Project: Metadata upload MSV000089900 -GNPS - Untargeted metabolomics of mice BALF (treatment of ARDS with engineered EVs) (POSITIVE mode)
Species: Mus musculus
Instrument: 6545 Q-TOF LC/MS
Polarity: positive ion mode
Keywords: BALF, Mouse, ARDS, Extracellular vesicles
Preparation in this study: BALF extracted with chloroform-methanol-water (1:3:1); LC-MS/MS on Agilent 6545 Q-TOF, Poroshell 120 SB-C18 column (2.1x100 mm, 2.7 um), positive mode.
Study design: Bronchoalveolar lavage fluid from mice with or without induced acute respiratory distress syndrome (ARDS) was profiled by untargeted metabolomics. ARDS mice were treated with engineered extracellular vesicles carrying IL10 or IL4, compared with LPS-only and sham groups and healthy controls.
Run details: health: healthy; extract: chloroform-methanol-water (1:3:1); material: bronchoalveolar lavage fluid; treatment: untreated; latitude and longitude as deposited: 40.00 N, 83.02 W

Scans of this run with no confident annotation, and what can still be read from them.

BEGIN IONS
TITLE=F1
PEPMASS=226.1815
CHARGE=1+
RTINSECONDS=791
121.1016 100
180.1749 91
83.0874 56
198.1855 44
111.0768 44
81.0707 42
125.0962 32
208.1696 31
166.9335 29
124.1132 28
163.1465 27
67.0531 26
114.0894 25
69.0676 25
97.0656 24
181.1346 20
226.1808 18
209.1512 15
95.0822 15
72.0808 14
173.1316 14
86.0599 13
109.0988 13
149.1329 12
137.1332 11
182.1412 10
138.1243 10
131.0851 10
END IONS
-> Losses from the precursor: H2O to 208.1696, CO to 198.1855, CH2O2 to 180.1749. Ion formula probably C13H24NO2+.

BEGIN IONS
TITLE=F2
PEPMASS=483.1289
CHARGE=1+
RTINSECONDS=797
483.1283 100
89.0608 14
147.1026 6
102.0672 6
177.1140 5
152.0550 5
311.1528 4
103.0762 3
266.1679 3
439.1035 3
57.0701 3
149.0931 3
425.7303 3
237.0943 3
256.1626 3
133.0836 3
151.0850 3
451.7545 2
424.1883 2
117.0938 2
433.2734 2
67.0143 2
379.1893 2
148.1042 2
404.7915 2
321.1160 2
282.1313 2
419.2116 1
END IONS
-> No annotation.

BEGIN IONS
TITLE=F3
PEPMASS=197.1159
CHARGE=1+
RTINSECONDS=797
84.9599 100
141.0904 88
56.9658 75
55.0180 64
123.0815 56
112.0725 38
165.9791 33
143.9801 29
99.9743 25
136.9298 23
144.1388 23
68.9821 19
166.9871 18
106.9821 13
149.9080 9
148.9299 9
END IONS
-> No annotation.
